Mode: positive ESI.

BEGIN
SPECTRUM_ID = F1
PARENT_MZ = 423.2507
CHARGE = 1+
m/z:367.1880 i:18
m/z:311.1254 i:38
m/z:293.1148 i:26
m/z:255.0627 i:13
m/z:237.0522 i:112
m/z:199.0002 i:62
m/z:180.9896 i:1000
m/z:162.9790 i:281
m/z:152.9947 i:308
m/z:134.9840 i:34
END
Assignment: Tentatively dibutyl 2-dibutoxyphosphorylbutanedioate, CCCCOC(=O)CC(C(=O)OCCCC)P(=O)(OCCCC)OCCCC (C20H39O7P, [M+H]+). Likely class: Organic phosphonic acids and derivatives. Elutes at 6.7 min.
Peaks:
237.0522 C8H14O6P+
199.0002 C4H8O7P+
180.9896 C4H6O6P+
162.9790 C4H4O5P+
152.9947 C3H6O5P+
Structure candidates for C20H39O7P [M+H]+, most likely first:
dibutyl 2-dibutoxyphosphorylbutanedioate, CCCCOC(=O)CC(C(=O)OCCCC)P(=O)(OCCCC)OCCCC, p=0.63
other, p=0.37

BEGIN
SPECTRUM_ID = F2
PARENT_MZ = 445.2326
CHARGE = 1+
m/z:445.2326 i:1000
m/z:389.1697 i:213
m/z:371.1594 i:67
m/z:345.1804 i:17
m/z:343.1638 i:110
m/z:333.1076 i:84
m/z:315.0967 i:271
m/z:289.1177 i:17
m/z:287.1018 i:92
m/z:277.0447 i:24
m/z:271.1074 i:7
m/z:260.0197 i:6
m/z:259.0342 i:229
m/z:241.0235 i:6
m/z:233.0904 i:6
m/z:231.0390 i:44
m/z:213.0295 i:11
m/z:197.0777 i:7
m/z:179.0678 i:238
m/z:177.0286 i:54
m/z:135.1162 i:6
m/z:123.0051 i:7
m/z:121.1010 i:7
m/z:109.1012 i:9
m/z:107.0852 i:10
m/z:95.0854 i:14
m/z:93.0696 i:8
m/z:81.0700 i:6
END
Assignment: Tentatively dibutyl 2-dibutoxyphosphorylbutanedioate, CCCCOC(=O)CC(C(=O)OCCCC)P(=O)(OCCCC)OCCCC (C20H39O7P, [M+Na]+). Elutes at 6.7 min.
Peaks:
445.2326 C20H39NaO7P+ precursor
389.1697 C16H31NaO7P+
371.1594 C16H29NaO6P+
345.1804 C15H31NaO5P+
343.1638 C15H29NaO5P+
333.1076 C12H23NaO7P+
315.0967 C12H21NaO6P+
289.1177 C11H23NaO5P+
287.1018 C11H21NaO5P+
277.0447 C8H15NaO7P+
259.0342 C8H13NaO6P+
231.0390 C7H13NaO5P+
213.0295 C7H11NaO4P+
179.0678 C8H12NaO3+
177.0286 C4H11NaO4P+
95.0854 C7H11+
Structure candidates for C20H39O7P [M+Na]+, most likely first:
dibutyl 2-dibutoxyphosphorylbutanedioate, CCCCOC(=O)CC(C(=O)OCCCC)P(=O)(OCCCC)OCCCC, p=0.54
CC(C)COC(=O)CC(C(=O)OCC(C)C)P(=O)(OCC(C)C)OCC(C)C (in silico), p=0.06
other, p=0.40

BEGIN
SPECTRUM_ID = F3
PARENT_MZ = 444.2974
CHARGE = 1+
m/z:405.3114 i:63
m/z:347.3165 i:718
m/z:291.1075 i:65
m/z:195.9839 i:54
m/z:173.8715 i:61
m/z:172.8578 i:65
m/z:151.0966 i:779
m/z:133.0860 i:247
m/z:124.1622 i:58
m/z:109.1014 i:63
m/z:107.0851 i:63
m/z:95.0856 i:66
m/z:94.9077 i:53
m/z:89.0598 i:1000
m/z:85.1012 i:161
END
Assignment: Likely 2-[2-(2-tetradecoxyethoxy)ethoxy]ethyl hydrogen sulfate, CCCCCCCCCCCCCCOCCOCCOCCOS(=O)(=O)O or a close isomer (C20H42O7S, [M+NH4]+). Elutes at 6.8 min.
Peaks:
347.3165 C20H43O4+
151.0966 C6H15O4+
133.0860 C6H13O3+
109.1014 C8H13+
107.0851 C8H11+
95.0856 C7H11+
89.0598 C4H9O2+
85.1012 C6H13+
Structure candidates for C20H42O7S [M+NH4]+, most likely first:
2-[2-(2-tetradecoxyethoxy)ethoxy]ethyl hydrogen sulfate, CCCCCCCCCCCCCCOCCOCCOCCOS(=O)(=O)O, p=0.70
other, p=0.30

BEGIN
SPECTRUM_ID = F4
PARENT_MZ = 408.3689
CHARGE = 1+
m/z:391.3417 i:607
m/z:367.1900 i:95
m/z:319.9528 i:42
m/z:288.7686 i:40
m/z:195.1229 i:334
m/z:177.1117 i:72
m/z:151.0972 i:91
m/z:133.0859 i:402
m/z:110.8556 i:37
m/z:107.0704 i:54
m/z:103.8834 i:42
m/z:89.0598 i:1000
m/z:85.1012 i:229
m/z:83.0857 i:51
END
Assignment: [M+NH4]+ of C22H46O5; a weak lead is 2-[2-[2-(2-tetradecoxyethoxy)ethoxy]ethoxy]ethanol, CCCCCCCCCCCCCCOCCOCCOCCOCCO or something close to it. Likely class: Organooxygen compounds. Elutes at 6.9 min.
Peaks:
391.3417 C22H47O5+
195.1229 C8H19O5+
151.0972 C6H15O4+
107.0704 C4H11O3+
85.1012 C6H13+
83.0857 C6H11+
Structure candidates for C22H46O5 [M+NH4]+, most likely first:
2-[2-[2-(2-tetradecoxyethoxy)ethoxy]ethoxy]ethanol, CCCCCCCCCCCCCCOCCOCCOCCOCCO, p=0.67
other, p=0.33

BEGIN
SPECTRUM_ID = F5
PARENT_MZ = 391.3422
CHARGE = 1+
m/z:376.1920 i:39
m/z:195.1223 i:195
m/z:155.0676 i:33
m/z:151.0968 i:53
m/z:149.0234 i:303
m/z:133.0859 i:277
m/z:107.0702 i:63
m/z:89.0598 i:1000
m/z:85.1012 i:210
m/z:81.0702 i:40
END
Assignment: Likely 2-[2-[2-(2-tetradecoxyethoxy)ethoxy]ethoxy]ethanol, CCCCCCCCCCCCCCOCCOCCOCCOCCO or a close isomer (C22H46O5, [M+H]+). Likely class: Organooxygen compounds. Elutes at 6.9 min.
Peaks:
195.1223 C8H19O5+
151.0968 C6H15O4+
107.0702 C4H11O3+
85.1012 C6H13+
81.0702 C6H9+
Structure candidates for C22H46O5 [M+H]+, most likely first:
2-[2-[2-(2-tetradecoxyethoxy)ethoxy]ethoxy]ethanol, CCCCCCCCCCCCCCOCCOCCOCCOCCO, p=0.70
other, p=0.30

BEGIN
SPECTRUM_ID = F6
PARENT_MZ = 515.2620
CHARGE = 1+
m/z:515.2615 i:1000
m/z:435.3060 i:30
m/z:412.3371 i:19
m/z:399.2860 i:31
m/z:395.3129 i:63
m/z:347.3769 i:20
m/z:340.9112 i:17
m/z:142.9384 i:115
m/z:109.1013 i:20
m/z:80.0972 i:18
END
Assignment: Mass differences fit SO3 to 435.3060. Fragments with one fitting formula: 109.1013 C8H13+. No formula scored well. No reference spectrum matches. Elutes at 6.9 min.

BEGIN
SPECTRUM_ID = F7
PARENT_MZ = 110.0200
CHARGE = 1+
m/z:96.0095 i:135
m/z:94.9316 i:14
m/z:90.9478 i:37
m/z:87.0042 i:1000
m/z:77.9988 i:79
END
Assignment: Likely magnesium adduct ion: MgC2H4N3O+. Elutes at 6.9 min.

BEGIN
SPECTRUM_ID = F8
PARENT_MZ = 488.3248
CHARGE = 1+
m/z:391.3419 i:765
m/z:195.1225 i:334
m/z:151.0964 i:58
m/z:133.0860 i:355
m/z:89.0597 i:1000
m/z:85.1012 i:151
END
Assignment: Likely CCCCCCCCCCCCCCOCCOCCOCCOCCOS(=O)(=O)O or a close isomer (C22H46O8S, [M+NH4]+). Likely class: Organic sulfuric acids and derivatives. Elutes at 6.9 min.
Peaks:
391.3419 C22H47O5+
195.1225 C8H19O5+
151.0964 C6H15O4+
133.0860 C6H13O3+
89.0597 C4H9O2+
85.1012 C6H13+
Structure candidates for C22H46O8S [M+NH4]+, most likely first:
CCCCCCCCCCCCCCOCCOCCOCCOCCOS(=O)(=O)O, p=0.74
other, p=0.26

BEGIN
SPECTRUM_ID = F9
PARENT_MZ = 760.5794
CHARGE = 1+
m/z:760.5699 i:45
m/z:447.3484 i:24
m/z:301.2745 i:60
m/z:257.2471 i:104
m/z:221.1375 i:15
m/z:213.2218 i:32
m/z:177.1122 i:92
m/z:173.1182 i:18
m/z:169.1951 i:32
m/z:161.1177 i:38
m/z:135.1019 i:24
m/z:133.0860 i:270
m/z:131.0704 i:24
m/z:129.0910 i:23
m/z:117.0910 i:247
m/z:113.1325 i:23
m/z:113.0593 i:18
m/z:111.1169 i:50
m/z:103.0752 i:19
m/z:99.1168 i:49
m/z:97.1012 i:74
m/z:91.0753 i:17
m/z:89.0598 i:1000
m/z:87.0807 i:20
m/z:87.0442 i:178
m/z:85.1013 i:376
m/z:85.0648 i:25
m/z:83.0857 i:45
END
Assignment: [M+NH4]+ of C38H78O13; a weak lead is CCCCCCCCCCCCCCOCCOCCOCCOCCOCCOCCOCCOCCOCCOCCOCCOCCO or something close to it. Likely class: Organooxygen compounds. Elutes at 6.9 min.
Peaks:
760.5699 C38H82NO13+ precursor
301.2745 C18H37O3+
257.2471 C16H33O2+
177.1122 C8H17O4+
133.0860 C6H13O3+
117.0910 C6H13O2+
111.1169 C8H15+
99.1168 C7H15+
97.1012 C7H13+
89.0598 C4H9O2+
87.0442 C4H7O2+
85.1013 C6H13+
83.0857 C6H11+

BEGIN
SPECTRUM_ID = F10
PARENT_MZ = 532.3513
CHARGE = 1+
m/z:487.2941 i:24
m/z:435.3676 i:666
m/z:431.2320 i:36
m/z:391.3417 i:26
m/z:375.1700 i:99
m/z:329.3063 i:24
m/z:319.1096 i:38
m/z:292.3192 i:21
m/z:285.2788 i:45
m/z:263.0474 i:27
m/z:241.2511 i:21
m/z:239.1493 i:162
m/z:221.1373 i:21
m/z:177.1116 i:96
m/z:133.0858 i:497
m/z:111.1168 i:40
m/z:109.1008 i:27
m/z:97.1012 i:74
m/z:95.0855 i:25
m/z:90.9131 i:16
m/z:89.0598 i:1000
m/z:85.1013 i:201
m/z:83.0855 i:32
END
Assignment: Likely CCCCCCCCCCCCCCOCCOCCOCCOCCOCCOS(=O)(=O)O or a close isomer (C24H50O9S, [M+NH4]+). Elutes at 6.9 min.
Peaks:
435.3676 C24H51O6+
375.1700 C14H31O9S+
285.2788 C18H37O2+
239.1493 C10H23O6+
177.1116 C8H17O4+
133.0858 C6H13O3+
97.1012 C7H13+
89.0598 C4H9O2+
85.1013 C6H13+
Structure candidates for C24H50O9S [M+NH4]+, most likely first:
CCCCCCCCCCCCCCOCCOCCOCCOCCOCCOS(=O)(=O)O, p=0.71
other, p=0.29

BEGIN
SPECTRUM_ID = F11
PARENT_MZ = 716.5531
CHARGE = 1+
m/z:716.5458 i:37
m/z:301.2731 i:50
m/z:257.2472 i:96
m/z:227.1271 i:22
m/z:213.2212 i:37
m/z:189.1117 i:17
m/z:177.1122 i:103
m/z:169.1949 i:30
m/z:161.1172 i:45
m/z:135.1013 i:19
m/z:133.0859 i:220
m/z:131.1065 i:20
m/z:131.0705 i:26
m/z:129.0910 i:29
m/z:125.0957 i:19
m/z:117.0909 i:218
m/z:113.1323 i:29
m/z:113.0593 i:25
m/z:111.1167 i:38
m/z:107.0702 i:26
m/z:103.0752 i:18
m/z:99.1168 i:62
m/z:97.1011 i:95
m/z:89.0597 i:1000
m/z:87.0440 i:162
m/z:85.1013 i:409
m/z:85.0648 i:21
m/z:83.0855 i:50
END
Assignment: C36H78NO12+; most likely C36H74O12 as [M+NH4]+. No structure assigned. Elutes at 6.9 min.
Peaks:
716.5458 C36H78NO12+ precursor
301.2731 C18H37O3+
257.2472 C16H33O2+
177.1122 C8H17O4+
161.1172 C8H17O3+
133.0859 C6H13O3+
117.0909 C6H13O2+
99.1168 C7H15+
97.1011 C7H13+
89.0597 C4H9O2+
87.0440 C4H7O2+
85.1013 C6H13+
83.0855 C6H11+
Structure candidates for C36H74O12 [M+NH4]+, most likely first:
CCCCCCCCCCOCC(C)OCC(C)OCC(C)OCC(C)OCCOCCOCCOCCOCCOCCOCCO (in silico), p=0.18
other, p=0.82

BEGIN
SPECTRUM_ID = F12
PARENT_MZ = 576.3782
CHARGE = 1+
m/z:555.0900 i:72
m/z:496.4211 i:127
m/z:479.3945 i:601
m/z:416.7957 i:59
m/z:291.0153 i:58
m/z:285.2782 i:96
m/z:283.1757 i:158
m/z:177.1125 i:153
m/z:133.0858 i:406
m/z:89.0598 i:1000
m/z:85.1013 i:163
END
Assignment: [M+NH4]+ of C26H54O10S; a weak lead is CCCCCCCCCCCCCCOCCOCCOCCOCCOCCOCCOS(=O)(=O)O or something close to it. Elutes at 7.0 min.
Peaks:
479.3945 C26H55O7+
285.2782 C18H37O2+
283.1757 C12H27O7+
177.1125 C8H17O4+
133.0858 C6H13O3+
89.0598 C4H9O2+
85.1013 C6H13+
Structure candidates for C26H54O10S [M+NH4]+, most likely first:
CCCCCCCCCCCCCCOCCOCCOCCOCCOCCOCCOS(=O)(=O)O, p=0.52
other, p=0.48

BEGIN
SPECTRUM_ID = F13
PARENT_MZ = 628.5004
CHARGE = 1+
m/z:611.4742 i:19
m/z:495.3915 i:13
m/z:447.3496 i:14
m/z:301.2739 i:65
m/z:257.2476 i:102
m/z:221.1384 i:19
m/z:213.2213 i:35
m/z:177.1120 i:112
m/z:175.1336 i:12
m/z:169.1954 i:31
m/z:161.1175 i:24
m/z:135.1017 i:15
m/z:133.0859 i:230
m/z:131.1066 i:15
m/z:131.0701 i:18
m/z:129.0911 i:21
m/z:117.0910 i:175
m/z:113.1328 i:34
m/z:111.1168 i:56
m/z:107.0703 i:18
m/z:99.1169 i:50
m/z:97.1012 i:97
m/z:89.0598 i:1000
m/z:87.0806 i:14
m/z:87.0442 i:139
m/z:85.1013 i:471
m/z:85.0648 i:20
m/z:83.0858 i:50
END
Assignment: [M+NH4]+ of C32H66O10; a weak lead is CCCCCCCCCCCCCCOCCOCCOCCOCCOCCOCCOCCOCCOCCO or something close to it. Elutes at 7.0 min.
Peaks:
301.2739 C18H37O3+
257.2476 C16H33O2+
177.1120 C8H17O4+
133.0859 C6H13O3+
117.0910 C6H13O2+
111.1168 C8H15+
99.1169 C7H15+
97.1012 C7H13+
89.0598 C4H9O2+
87.0442 C4H7O2+
85.1013 C6H13+
83.0858 C6H11+

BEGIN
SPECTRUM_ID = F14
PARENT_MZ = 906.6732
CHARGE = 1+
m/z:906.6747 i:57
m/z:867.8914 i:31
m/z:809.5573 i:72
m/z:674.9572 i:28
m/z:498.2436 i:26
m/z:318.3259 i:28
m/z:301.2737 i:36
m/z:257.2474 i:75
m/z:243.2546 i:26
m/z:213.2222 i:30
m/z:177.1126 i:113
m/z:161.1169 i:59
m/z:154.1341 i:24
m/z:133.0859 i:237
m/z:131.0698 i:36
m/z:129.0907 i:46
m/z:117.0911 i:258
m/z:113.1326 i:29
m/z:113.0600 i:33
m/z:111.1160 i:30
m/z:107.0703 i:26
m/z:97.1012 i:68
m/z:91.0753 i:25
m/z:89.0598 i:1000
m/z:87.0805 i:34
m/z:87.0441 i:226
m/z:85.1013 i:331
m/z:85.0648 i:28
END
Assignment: C45H96NO16+; most likely C45H92O16 as [M+NH4]+. No structure assigned. Elutes at 7.0 min.
Peaks:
906.6747 C45H96NO16+ precursor
257.2474 C16H33O2+
177.1126 C8H17O4+
161.1169 C8H17O3+
133.0859 C6H13O3+
129.0907 C7H13O2+
117.0911 C6H13O2+
97.1012 C7H13+
89.0598 C4H9O2+
87.0441 C4H7O2+
85.1013 C6H13+
Structure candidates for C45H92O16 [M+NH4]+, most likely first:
CCCCCCCCCCCCCCCOCCOCCOCCOCCOCCOCCOCCOCCOCCOCCOCCOCCOCCOCCOCCO, p=0.22
other, p=0.78

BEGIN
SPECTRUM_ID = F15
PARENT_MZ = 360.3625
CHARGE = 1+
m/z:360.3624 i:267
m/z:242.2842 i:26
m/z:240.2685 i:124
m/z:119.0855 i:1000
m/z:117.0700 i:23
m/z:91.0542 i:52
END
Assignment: [M]+ of C25H46N; a weak lead is (4-ethylphenyl)methyl-dimethyl-tetradecylazanium, CCCCCCCCCCCCCC[N+](C)(C)Cc1ccc(CC)cc1 or something close to it. Elutes at 7.0 min.
Peaks:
360.3624 C25H46N+ precursor
240.2685 C16H34N+
119.0855 C9H11+
91.0542 C7H7+
Structure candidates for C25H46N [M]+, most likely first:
(4-ethylphenyl)methyl-dimethyl-tetradecylazanium, CCCCCCCCCCCCCC[N+](C)(C)Cc1ccc(CC)cc1, p=0.62
other, p=0.38

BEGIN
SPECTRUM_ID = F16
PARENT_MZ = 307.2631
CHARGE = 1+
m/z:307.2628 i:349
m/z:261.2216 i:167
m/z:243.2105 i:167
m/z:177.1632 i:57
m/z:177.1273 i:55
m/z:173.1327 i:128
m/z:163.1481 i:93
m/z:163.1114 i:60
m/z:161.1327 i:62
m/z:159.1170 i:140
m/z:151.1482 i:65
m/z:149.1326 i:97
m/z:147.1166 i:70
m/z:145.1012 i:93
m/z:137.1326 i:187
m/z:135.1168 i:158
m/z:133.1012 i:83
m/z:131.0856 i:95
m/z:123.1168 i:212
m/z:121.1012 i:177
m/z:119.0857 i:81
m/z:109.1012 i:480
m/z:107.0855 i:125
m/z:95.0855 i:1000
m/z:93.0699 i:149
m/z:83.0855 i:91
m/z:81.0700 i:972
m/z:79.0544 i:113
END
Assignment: C20H35O2+; most likely C20H34O2 as [M+H]+. No structure assigned. Elutes at 7.0 min.
Peaks:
307.2628 C20H35O2+ precursor
261.2216 C18H29O+
243.2105 C18H27+
177.1632 C13H21+
177.1273 C12H17O+
163.1481 C12H19+
163.1114 C11H15O+
161.1327 C12H17+
159.1170 C12H15+
151.1482 C11H19+
149.1326 C11H17+
147.1166 C11H15+
145.1012 C11H13+
137.1326 C10H17+
135.1168 C10H15+
133.1012 C10H13+
131.0856 C10H11+
123.1168 C9H15+
121.1012 C9H13+
119.0857 C9H11+
109.1012 C8H13+
107.0855 C8H11+
95.0855 C7H11+
93.0699 C7H9+
83.0855 C6H11+
81.0700 C6H9+
79.0544 C6H7+

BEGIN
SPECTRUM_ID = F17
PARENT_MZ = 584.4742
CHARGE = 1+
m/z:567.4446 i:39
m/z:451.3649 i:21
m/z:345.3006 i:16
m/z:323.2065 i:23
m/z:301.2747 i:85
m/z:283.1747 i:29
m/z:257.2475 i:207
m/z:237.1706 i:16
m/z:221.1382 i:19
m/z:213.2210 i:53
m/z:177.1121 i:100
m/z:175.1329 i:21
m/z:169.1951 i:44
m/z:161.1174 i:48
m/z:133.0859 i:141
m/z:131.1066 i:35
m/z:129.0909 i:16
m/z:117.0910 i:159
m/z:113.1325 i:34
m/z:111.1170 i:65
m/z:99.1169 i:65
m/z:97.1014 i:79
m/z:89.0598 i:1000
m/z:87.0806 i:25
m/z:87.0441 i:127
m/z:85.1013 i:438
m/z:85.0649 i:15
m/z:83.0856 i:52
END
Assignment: [M+NH4]+ of C30H62O9; a weak lead is CCCCCCCCOCCOCCOCCOCCOCCOCCOCCOCCOCCCCCC or something close to it. Elutes at 7.1 min.
Peaks:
301.2747 C18H37O3+
257.2475 C16H33O2+
213.2210 C14H29O+
177.1121 C8H17O4+
169.1951 C12H25+
161.1174 C8H17O3+
133.0859 C6H13O3+
117.0910 C6H13O2+
111.1170 C8H15+
99.1169 C7H15+
97.1014 C7H13+
89.0598 C4H9O2+
87.0441 C4H7O2+
85.1013 C6H13+
83.0856 C6H11+

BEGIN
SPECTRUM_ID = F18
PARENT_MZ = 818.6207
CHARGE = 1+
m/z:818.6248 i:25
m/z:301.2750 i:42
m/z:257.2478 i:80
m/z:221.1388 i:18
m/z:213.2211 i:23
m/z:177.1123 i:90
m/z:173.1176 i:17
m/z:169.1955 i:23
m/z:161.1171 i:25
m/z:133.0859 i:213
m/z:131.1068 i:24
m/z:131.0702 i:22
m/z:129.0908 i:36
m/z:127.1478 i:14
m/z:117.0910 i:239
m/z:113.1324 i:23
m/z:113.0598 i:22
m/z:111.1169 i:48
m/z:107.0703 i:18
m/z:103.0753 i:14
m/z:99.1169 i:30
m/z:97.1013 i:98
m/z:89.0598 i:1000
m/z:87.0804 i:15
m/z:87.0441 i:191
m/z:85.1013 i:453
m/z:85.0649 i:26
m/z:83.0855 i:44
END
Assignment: C41H88NO14+; most likely C41H84O14 as [M+NH4]+. No structure assigned. Elutes at 7.1 min.
Peaks:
818.6248 C41H88NO14+ precursor
301.2750 C18H37O3+
257.2478 C16H33O2+
177.1123 C8H17O4+
133.0859 C6H13O3+
117.0910 C6H13O2+
111.1169 C8H15+
97.1013 C7H13+
89.0598 C4H9O2+
87.0441 C4H7O2+
85.1013 C6H13+
83.0855 C6H11+
Structure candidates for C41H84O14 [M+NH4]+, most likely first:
CCCCCCCCCCCCCCCOCCOCCOCCOCCOCCOCCOCCOCCOCCOCCOCCOCCOCCO, p=0.50
other, p=0.50

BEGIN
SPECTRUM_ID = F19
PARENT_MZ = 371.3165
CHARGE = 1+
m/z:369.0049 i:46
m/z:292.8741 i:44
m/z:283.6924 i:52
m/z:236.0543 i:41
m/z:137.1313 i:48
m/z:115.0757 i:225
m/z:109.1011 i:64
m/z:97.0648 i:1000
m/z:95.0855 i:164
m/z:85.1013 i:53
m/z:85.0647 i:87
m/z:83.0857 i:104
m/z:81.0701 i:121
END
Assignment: Ion formula probably C22H43O4+. Another ion of the same compound would help confirm this. Elutes at 7.1 min.
Peaks:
115.0757 C6H11O2+
109.1011 C8H13+
97.0648 C6H9O+
95.0855 C7H11+
85.1013 C6H13+
85.0647 C5H9O+
83.0857 C6H11+
81.0701 C6H9+

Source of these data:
Organism listed for the study: Homo sapiens
Instrument: Q Exactive
Sample: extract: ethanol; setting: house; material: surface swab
Data set: Homechem LCMS data
Repository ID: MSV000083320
